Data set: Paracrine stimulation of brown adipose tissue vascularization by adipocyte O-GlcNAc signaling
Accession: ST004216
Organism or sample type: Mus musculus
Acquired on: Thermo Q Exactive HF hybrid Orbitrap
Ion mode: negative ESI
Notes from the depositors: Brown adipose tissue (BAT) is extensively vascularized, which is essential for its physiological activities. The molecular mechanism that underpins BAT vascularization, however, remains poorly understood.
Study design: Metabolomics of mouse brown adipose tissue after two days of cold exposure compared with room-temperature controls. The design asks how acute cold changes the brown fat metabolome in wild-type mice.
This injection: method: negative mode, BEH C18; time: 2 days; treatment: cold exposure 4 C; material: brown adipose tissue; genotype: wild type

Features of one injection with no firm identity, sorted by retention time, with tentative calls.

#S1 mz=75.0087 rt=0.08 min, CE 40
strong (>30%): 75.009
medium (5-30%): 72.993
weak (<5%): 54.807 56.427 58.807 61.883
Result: Ion formula C2H3O3-; adduct and structure open. A better scan would help confirm this.

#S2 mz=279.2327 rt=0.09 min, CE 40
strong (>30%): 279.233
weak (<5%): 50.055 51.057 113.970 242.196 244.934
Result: Ion formula probably C18H31O2-.

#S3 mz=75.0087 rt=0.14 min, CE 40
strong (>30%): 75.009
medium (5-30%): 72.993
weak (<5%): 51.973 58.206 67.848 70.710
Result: Ion formula C2H3O3-; adduct and structure open. A better scan would help confirm this.
